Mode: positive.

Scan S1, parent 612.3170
148.0007 = 287 <C5H3NNaO3+>, 242.0440 = 180, 260.0526 = 95, 375.2723 = 38, 415.2631 = 62, 433.2721 = 111, 434.2673 = 42, 451.2773 = 209, 452.2784 = 64, 469.2904 = 975, 470.2926 = 229, 471.2960 = 48, 487.3035 = 1000, 488.3059 = 293, 500.2760 = 43, 522.2617 = 103, 540.2775 = 81, 541.2719 = 38, 558.2897 = 140, 559.2869 = 58 <C26H48NaO9S+ (loss of C3H3N)>, 576.2949 = 265, 577.3005 = 76, 578.3016 = 36, 594.3062 = 301 <C29H49NNaO8S+ (loss of H2O)>, 595.3126 = 100, 596.3130 = 39, 610.2706 = 48, 612.3118 = 72 <C29H51NNaO9S+ precursor>
Annotation: Likely formula C29H51NO9S ([M+Na]+, ion C29H51NNaO9S+). Likely class: Steroids and steroid derivatives. (p = 0.75). Retention 4.1 min.

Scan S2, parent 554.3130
95.0784 = 170, 123.0764 = 194, 126.0172 = 205 <C5H4NO3+>, 159.0794 = 127 <C11H11O+>, 225.1653 = 131, 248.0936 = 792, 253.1893 = 129, 267.1702 = 141, 268.1793 = 146, 269.1864 = 334, 281.1578 = 137, 287.2012 = 163, 295.2042 = 167 <C21H27O+>, 313.2182 = 176, 363.2593 = 143, 364.2683 = 123, 373.2495 = 181 <C27H33O+>, 381.2769 = 141 <C26H37O2+>, 391.2628 = 1000, 392.2657 = 332, 399.2938 = 142 <C23H43O3S+>, 409.2718 = 397 <C27H37O3+>, 410.2782 = 266, 427.2856 = 214, 516.2874 = 259, 517.2832 = 133, 534.2979 = 330, 552.2936 = 643
Annotation: Ion formula probably C29H48NO7S+. A better scan would help confirm this. (p = 0.74). Retention 4.1 min.

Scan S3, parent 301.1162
133.0992 = 100, 142.0918 = 83, 171.1119 = 88, 173.1305 = 110, 186.0814 = 91, 197.0376 = 87, 197.0735 = 259, 198.0744 = 186 <C9H12NO4+>, 199.0939 = 91, 210.0870 = 129, 211.0818 = 85, 212.0960 = 197, 213.1023 = 572 <C13H13N2O+ (loss of C3H4O3)>, 225.0609 = 191, 226.0410 = 193, 226.0701 = 589, 227.0782 = 106, 227.1169 = 197 <C14H15N2O+ (loss of C2H2O3)>, 228.1136 = 123, 229.0947 = 104 <C13H13N2O2+ (loss of C3H4O2)>, 233.0618 = 108, 238.0938 = 116, 240.0870 = 353, 241.0952 = 1000 <C14H13N2O2+ (loss of C2H4O2)>, 242.0793 = 198 <C14H12NO3+ (loss of C2H5NO)>, 242.1038 = 110, 255.1128 = 409 <C15H15N2O2+ (loss of CH2O2)>, 283.0879 = 104
Annotation: Likely formula C16H16N2O4 ([M+H]+, ion C16H17N2O4+). (p = 0.72). Retention 4.1 min.

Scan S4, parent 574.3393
126.0171 = 452 <C5H4NO3+>, 145.0972 = 130, 154.0822 = 128, 157.0998 = 138 <C12H13+>, 159.1141 = 284, 187.1478 = 146 <C14H19+>, 201.1637 = 134 <C15H21+>, 208.0613 = 307 <C10H10NO4+>, 211.1468 = 190 <C16H19+>, 236.0576 = 856 <C8H14NO5S+>, 238.0644 = 167, 239.1797 = 152 <C18H23+>, 248.0928 = 245, 250.1106 = 149 <C10H20NO4S+>, 251.1795 = 149 <C19H23+>, 253.1933 = 1000 <C19H25+>, 254.1973 = 274, 255.2027 = 140, 271.2024 = 579, 272.2022 = 176, 375.2675 = 140, 377.2671 = 145 <C23H37O4+>, 393.2773 = 292 <C27H37O2+>, 395.2888 = 233, 502.2907 = 403, 503.3027 = 191 <C26H47O7S+ (loss of C3H5NO)>, 518.2896 = 162, 520.3013 = 239
Annotation: Likely CC(CCC(O)C(C)C(=O)NCCS(=O)(=O)O)C1CCC2C3C(O)CC4CC(O)CCC4(C)C3CC(O)C12C or a close isomer (C29H51NO8S, [M+H]+). (p = 0.79). Retention 4.2 min.

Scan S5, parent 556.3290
123.1098 = 202, 126.0172 = 1000 <C5H4NO3+>, 145.0955 = 233, 147.1124 = 280, 157.0981 = 274, 159.1152 = 449 <C12H15+>, 161.1286 = 233, 171.1139 = 195, 185.1257 = 210, 197.1282 = 213, 201.1604 = 214, 211.1447 = 244, 213.1615 = 219 <C16H21+>, 220.0607 = 336 <C11H10NO4+>, 236.0558 = 223 <C11H10NO5+>, 250.1075 = 448 <C13H16NO4+>, 251.1754 = 346, 253.1914 = 573, 255.2075 = 351, 267.1784 = 206, 269.1867 = 259, 271.2034 = 460 <C19H27O+>, 377.2817 = 291 <C27H37O+>, 378.2801 = 212, 393.2725 = 208, 395.2914 = 324 <C27H39O2+>, 502.2966 = 403 <C29H44NO4S+ (loss of 3 H2O)>, 520.3183 = 226
Annotation: [M+H-H2O]+ of C29H51NO8S; a weak lead is CC(CCC(O)C(C)C(=O)NCCS(=O)(=O)O)C1CCC2C3C(O)CC4CC(O)CCC4(C)C3CC(O)C12C or something close to it. Likely class: Steroids and steroid derivatives. (p = 0.58). Retention 4.2 min.

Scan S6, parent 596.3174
148.0005 = 588 <C5H3NNaO3+>, 149.9950 = 60, 242.0443 = 137, 253.1920 = 68, 255.2102 = 33, 260.0529 = 46, 270.0776 = 34, 399.2599 = 33, 417.2668 = 36, 433.2617 = 75, 435.2879 = 148, 451.2809 = 102, 452.2888 = 40, 453.2981 = 796, 454.2996 = 273, 469.2917 = 888, 470.2915 = 283, 471.3085 = 1000, 472.3080 = 278, 524.2846 = 127, 540.2596 = 41 <C25H43NNaO8S+ (loss of C4H8)>, 542.2963 = 85, 558.2884 = 63, 560.2792 = 43, 576.2745 = 51, 578.3165 = 52 <C29H49NNaO7S+ (loss of H2O)>, 594.2478 = 62, 594.2762 = 61
Annotation: [M+Na]+ of C29H51NO8S; a weak lead is CC(CCC(O)C(C)C(=O)NCCS(=O)(=O)O)C1CCC2C3C(O)CC4CC(O)CCC4(C)C3CC(O)C12C or something close to it. Likely class: Steroids and steroid derivatives. (p = 0.67). Retention 4.2 min.

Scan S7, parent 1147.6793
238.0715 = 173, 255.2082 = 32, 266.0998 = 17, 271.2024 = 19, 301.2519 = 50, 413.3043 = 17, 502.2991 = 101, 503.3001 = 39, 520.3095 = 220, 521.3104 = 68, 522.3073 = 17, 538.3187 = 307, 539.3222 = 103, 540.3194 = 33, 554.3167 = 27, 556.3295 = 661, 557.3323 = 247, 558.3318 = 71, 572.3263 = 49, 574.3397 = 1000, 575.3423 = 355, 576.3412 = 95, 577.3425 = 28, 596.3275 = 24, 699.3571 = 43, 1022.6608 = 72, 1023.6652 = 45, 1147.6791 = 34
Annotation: Ion formula C58H103N2O16S2+; adduct and structure open. Much of the strong signal is not assigned to this ion. Retention 4.3 min.

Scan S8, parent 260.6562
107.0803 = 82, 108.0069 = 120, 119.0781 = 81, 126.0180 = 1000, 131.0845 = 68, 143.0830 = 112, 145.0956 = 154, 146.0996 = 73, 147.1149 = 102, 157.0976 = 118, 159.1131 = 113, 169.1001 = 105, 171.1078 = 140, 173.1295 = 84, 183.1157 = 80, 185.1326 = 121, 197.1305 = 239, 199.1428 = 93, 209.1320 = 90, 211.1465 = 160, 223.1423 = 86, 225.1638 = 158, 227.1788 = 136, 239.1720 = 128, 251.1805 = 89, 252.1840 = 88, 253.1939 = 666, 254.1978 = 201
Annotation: Unassigned. Retention 4.3 min.

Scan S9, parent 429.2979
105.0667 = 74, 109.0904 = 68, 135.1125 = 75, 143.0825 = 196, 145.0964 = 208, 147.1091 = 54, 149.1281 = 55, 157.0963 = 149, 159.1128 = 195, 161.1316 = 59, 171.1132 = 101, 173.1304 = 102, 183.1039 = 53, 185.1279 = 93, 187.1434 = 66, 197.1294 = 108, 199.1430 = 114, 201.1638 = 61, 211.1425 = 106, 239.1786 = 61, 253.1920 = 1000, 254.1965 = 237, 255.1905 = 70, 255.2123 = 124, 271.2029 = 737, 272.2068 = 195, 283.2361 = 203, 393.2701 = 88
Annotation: Ion formula probably C27H41O4+. This ion alone may not settle the call. Much of the strong signal is not assigned to this ion. Retention 4.4 min.

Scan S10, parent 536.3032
95.0804 = 95, 123.0745 = 94, 126.0160 = 154, 161.1268 = 82, 187.1452 = 88, 197.1321 = 83 <C15H17+>, 213.1608 = 137, 248.0882 = 199, 253.1921 = 156, 255.2090 = 149 <C19H27+>, 271.2036 = 128 <C19H27O+>, 279.2109 = 91, 297.1843 = 86 <C20H25O2+>, 315.2014 = 81, 365.2791 = 236, 366.2795 = 127, 375.2654 = 111 <C27H35O+>, 383.2584 = 101, 383.2977 = 325 <C23H43O2S+>, 384.2845 = 91, 393.2757 = 1000 <C27H37O2+>, 394.2823 = 218, 411.2881 = 714, 412.2878 = 220, 518.2881 = 443 <C29H44NO5S+ (loss of H2O)>, 519.2945 = 202, 520.2937 = 92, 536.3024 = 595 <C29H46NO6S+ precursor>
Annotation: Ion formula probably C29H46NO6S+. A better scan would help confirm this. (p = 0.76). Retention 4.4 min.

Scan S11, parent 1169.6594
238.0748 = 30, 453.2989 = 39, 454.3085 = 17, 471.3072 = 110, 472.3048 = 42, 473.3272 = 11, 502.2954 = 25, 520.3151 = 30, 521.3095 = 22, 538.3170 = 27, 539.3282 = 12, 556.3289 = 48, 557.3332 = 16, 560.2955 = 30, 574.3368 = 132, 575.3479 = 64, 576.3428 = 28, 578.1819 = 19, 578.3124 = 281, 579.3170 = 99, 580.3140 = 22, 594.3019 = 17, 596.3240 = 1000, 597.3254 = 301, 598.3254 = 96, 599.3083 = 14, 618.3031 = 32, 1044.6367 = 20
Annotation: Ion formula C58H102N2NaO16S2+; adduct and structure open. This ion alone may not settle the call. Much of the strong signal is not assigned to this ion. Retention 4.5 min.

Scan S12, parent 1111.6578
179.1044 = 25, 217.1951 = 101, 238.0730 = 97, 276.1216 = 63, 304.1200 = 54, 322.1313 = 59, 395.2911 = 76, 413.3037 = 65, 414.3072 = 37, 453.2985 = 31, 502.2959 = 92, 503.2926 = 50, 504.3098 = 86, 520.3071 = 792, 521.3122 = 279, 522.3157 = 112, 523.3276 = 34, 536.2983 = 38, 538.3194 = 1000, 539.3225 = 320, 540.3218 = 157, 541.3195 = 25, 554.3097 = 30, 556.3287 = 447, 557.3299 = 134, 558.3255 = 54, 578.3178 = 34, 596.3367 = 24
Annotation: Ion formula probably C58H99N2O14S2+. Much of the strong signal is not assigned to this ion. Retention 4.6 min.

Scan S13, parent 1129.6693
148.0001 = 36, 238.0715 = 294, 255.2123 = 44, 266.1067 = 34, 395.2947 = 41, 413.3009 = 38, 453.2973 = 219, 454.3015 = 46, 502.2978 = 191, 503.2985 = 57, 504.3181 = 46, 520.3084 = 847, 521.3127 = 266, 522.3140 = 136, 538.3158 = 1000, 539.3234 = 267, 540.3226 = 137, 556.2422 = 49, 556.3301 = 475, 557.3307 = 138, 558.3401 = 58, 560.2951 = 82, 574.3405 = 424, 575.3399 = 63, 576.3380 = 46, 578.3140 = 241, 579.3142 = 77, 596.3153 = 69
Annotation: Ion formula probably C58H101N2O15S2+. This ion alone may not settle the call. Much of the strong signal is not assigned to this ion. Retention 4.6 min.

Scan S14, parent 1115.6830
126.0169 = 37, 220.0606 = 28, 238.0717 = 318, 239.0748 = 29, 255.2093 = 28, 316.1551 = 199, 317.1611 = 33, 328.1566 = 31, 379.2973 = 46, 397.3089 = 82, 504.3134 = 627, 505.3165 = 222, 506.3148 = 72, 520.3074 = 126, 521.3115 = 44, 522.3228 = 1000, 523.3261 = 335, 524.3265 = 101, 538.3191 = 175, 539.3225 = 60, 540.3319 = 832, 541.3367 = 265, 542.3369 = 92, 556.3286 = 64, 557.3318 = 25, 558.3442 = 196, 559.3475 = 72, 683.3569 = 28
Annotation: Ion formula C58H103N2O14S2+; adduct and structure open. Much of the strong signal is not assigned to this ion. Retention 4.6 min.

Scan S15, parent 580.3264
147.9998 = 1000 <C5H3NNaO3+>, 148.9997 = 41, 149.9948 = 38, 242.0423 = 81, 260.0569 = 36, 270.0723 = 39, 417.2710 = 45, 419.2902 = 126, 420.2958 = 54, 435.2842 = 52, 437.2998 = 826, 438.3058 = 236, 453.2966 = 97, 454.2996 = 41, 455.3111 = 439 <C27H44NaO4+>, 456.3171 = 128, 504.3134 = 53, 526.2940 = 469, 527.2953 = 154, 528.2960 = 50, 542.2599 = 62, 542.2884 = 85, 543.2950 = 59, 544.3102 = 130, 545.3131 = 44, 560.2806 = 51, 562.3015 = 50, 578.2843 = 119
Annotation: Likely formula C29H51NO7S ([M+Na]+, ion C29H51NNaO7S+). Likely class: Steroids and steroid derivatives. A better scan would help confirm this. (p = 0.92). Retention 4.6 min.

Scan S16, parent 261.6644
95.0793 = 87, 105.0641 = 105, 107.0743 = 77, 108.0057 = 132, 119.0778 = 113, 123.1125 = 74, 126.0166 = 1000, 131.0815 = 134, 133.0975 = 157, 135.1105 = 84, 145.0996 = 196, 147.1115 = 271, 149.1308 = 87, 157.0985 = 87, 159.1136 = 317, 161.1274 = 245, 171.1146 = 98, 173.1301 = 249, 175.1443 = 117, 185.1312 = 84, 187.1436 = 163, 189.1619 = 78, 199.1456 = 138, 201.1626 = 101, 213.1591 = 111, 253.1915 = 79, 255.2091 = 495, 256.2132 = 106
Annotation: Unknown. Retention 4.7 min.

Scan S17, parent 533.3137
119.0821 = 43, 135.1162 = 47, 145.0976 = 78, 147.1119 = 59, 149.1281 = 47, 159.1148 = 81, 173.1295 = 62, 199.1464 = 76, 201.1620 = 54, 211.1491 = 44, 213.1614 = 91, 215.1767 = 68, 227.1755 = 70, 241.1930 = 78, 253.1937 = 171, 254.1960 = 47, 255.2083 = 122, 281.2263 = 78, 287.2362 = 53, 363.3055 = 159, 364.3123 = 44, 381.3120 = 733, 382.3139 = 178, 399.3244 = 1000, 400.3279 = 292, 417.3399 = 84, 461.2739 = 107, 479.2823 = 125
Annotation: Ion formula C27H49O8S+; adduct and structure open. A better scan would help confirm this. Much of the strong signal is not assigned to this ion. Retention 4.7 min.

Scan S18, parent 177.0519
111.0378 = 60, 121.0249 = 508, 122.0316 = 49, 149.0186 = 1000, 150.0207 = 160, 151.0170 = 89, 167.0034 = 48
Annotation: Ion formula probably C8H10NaO3+. A better scan would help confirm this. Much of the strong signal is not assigned to this ion. Retention 4.9 min.

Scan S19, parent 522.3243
107.0801 = 164, 126.0170 = 610 <C5H4NO3+>, 133.0966 = 174, 145.0973 = 822, 147.1103 = 237, 157.0976 = 205, 159.1137 = 932, 171.1140 = 289, 173.1301 = 318, 185.1292 = 237, 187.1470 = 167 <C14H19+>, 199.1460 = 373 <C15H19+>, 201.1599 = 172, 213.1614 = 282 <C16H21+>, 222.0758 = 147 <C11H12NO4+>, 225.1660 = 169 <C14H25S+>, 227.1779 = 326 <C17H23+>, 241.1929 = 234 <C18H25+>, 250.1084 = 402, 253.1921 = 664, 254.1956 = 171, 255.2082 = 240 <C19H27+>, 269.1869 = 161 <C19H25O+>, 281.2239 = 187 <C21H29+>, 379.2975 = 914 <C27H39O+>, 380.3012 = 327, 504.3148 = 1000 <C29H46NO4S+ (loss of H2O)>, 505.3204 = 314
Annotation: Likely formula C29H51NO7S ([M+H-2H2O]+, ion C29H48NO5S+). (p = 0.86). Retention 4.9 min.
Ranked candidates for C29H51NO7S [M+H-2H2O]+: 0.45 CC(CCCC(C)C1CCC2C3C(O)CC4CC(O)CCC4(C)C3CC(O)C12C)C(=O)NCCS(=O)(=O)O | 0.55 something else

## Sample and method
Source given for the study: animalia
Mass spectrometer: maXis
Preparation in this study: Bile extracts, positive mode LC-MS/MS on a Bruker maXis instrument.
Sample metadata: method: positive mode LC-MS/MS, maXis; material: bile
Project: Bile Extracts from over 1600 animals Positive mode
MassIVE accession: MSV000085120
